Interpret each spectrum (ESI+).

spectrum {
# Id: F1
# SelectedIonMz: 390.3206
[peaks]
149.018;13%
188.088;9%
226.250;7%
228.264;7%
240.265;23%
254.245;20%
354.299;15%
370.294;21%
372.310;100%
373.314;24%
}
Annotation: Likely formula C21H43NO5 ([M+H]+, ion C21H44NO5+). tR 458 s.

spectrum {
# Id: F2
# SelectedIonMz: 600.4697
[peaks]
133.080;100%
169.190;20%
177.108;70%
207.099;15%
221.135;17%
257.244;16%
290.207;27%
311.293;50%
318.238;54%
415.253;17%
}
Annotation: Tentative composition C30H66NO10+. Some main peaks are unassigned, so the spectrum may be mixed. tR 618 s.

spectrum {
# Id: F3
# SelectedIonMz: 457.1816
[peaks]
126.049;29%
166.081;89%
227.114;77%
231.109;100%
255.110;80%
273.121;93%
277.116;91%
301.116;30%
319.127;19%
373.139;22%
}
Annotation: Likely formula C20H28N2O10 ([M+H]+, ion C20H29N2O10+). tR 145 s.

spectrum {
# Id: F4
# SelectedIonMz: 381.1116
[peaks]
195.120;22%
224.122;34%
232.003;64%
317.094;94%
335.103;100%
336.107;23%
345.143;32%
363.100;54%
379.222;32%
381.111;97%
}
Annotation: Tentative composition C17H21N2O6S+. tR 395 s.

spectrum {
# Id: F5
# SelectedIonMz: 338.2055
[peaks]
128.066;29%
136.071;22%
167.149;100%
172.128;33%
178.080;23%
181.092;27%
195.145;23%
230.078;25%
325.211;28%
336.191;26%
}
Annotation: Tentative composition C15H29N3NaO4+. The call may need more than this one scan. tR 249 s.

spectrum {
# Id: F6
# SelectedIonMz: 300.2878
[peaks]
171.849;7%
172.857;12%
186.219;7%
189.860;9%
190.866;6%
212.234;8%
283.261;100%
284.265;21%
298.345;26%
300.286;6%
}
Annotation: Tentative composition C18H38NO2+. This scan alone may not settle the call. tR 516 s.

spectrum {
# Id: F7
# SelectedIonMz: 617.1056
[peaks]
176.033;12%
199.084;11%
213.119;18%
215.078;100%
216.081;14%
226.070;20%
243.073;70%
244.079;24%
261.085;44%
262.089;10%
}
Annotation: Likely formula C29H21FN6O5S2 ([M+H]+, ion C29H22FN6O5S2+). tR 281 s.

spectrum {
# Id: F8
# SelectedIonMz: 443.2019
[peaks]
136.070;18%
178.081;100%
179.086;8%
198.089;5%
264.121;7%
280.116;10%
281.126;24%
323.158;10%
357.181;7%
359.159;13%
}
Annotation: Tentative composition C20H31N2O9+. This scan alone may not settle the call. Some main peaks are unassigned, so the spectrum may be mixed. tR 168 s.

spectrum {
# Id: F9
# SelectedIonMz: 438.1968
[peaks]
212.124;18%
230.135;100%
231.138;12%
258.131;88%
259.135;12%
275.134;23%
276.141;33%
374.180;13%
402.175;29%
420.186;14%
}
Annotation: Likely formula C18H31NO11 ([M+H]+, ion C18H32NO11+). tR 251 s.

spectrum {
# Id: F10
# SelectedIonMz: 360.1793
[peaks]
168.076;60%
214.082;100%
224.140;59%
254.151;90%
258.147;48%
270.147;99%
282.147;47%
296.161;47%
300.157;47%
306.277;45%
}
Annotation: Likely formula C20H25NO5 ([M+H]+, ion C20H26NO5+). tR 369 s.

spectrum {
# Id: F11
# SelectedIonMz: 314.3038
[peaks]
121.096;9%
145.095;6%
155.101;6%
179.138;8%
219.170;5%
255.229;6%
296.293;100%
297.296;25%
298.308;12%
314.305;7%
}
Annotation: Tentative composition C19H40NO2+. tR 494 s.

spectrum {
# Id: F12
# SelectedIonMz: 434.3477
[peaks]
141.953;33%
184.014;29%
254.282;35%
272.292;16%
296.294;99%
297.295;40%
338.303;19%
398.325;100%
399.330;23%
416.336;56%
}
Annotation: Tentative composition C23H48NO6+. tR 461 s.

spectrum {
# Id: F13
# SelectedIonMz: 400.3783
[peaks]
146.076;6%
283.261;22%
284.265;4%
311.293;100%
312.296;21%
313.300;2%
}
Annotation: Tentative composition C24H50NO3+. tR 571 s.

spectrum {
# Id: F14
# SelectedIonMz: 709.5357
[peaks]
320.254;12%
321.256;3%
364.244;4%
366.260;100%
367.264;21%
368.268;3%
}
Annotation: Tentative composition C38H74N2NaO8+. (p = 0.54). tR 529 s.
Assigned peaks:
366.260: C19H37NNaO4+

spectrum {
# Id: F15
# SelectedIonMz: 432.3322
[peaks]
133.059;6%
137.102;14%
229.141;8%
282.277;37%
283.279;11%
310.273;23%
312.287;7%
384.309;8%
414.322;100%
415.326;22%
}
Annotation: Tentative composition C23H46NO6+. (p = 0.67). tR 481 s.
Assigned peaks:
310.273: C19H36NO2+
414.322: C23H44NO5+ (loss of H2O)

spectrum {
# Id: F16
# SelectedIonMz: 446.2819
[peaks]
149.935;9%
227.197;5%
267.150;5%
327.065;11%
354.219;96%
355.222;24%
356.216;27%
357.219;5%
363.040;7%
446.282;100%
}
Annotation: Tentative composition C27H41ClNO2+. (p = 0.58). tR 508 s.
Assigned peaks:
267.150: C16H24ClO+
354.219: C20H33ClNO2+ (loss of C7H8)
446.282: C27H41ClNO2+ (precursor)
Ranked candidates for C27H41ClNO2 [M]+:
Strepthonium A, CC(C)(C)CC(C)(C)c1ccc(OCCOCC[N+](C)(C)Cc2ccccc2)c(Cl)c1: 0.26
other: 0.74

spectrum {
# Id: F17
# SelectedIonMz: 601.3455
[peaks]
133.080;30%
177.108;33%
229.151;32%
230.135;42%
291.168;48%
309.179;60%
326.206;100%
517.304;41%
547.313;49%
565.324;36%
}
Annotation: Tentative composition C28H49N4O10+. tR 278 s.

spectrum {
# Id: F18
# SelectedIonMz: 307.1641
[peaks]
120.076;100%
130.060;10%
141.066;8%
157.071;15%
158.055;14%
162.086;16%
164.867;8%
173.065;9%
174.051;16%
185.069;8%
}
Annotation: Tentative composition C16H23N2O4+. Some main peaks are unassigned, so the spectrum may be mixed. tR 355 s.

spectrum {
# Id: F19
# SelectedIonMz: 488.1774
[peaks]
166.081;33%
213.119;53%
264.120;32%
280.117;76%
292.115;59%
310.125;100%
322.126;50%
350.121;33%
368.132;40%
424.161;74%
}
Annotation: Tentative composition C21H30NO12+. (p = 0.80). tR 190 s.
Assigned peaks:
350.121: C14H22O10+•
424.161: C20H26NO9+ (loss of CH2O2 + H2O)

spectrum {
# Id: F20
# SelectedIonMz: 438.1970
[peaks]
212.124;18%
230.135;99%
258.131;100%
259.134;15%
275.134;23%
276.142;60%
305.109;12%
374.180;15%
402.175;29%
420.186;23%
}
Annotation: Likely formula C18H31NO11 ([M+H]+, ion C18H32NO11+). tR 186 s.

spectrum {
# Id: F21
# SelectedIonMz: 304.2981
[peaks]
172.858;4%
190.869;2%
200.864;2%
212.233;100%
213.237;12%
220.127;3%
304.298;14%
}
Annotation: Tentative composition C21H38N+. This scan alone may not settle the call. Some main peaks are unassigned, so the spectrum may be mixed. tR 493 s.

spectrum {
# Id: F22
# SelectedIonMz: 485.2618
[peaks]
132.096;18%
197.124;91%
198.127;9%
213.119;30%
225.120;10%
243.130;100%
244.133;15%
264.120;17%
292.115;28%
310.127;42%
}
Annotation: Tentative composition C22H37N4O8+. The call may need more than this one scan. (p = 0.54). tR 200 s.
Assigned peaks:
197.124: C5H17N4O4+
213.119: C5H17N4O5+
225.120: C6H17N4O5+
243.130: C6H19N4O6+
310.127: C13H18N4O5+•

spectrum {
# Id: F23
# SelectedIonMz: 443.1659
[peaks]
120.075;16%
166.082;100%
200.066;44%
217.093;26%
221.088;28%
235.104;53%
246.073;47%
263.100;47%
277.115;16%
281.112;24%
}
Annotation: Likely formula C19H26N2O10 ([M+H]+, ion C19H27N2O10+). tR 136 s.

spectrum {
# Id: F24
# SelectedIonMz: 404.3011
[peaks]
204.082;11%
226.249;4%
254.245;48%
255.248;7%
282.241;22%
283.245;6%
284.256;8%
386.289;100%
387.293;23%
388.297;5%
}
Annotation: Tentative composition C21H42NO6+. tR 435 s.

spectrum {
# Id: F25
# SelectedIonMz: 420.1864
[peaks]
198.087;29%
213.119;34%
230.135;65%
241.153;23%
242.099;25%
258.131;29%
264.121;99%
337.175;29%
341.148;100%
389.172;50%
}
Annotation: Composition C18H30NO10+; not identified further. This ion alone may not settle the call. tR 187 s.

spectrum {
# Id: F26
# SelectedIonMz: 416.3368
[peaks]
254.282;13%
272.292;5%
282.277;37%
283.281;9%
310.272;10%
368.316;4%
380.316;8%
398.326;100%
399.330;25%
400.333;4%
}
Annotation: Tentative composition C23H46NO5+. (p = 0.68). tR 491 s.
Assigned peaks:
380.316: C23H42NO3+ (loss of 2 H2O)
398.326: C23H44NO4+ (loss of H2O)

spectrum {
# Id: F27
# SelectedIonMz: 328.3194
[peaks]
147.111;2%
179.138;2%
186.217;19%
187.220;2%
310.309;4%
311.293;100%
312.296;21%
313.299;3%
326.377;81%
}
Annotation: Tentative composition C20H42NO2+. Some main peaks are unassigned, so the spectrum may be mixed. tR 558 s.

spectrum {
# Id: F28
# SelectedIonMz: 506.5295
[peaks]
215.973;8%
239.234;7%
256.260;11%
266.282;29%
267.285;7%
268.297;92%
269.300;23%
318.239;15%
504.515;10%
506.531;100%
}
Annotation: Tentative composition C34H68NO+. tR 577 s.

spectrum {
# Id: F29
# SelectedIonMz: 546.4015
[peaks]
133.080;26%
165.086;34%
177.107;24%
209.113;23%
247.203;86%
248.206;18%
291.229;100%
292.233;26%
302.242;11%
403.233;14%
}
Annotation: Tentative composition C29H56NO8+. This scan alone may not settle the call. Some main peaks are unassigned, so the spectrum may be mixed. tR 602 s.

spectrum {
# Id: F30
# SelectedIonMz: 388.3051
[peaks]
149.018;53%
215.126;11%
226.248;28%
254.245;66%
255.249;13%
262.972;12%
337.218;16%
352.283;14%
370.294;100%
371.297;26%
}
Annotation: Tentative composition C21H42NO5+. tR 437 s.

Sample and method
Organism or sample type: Aspergillus fumigatus
Instrument: impact II
Run details: medium: EG:JM; strain: CBS144.89
Dataset: Aspergillus fumigatus CBS144.89 in different media
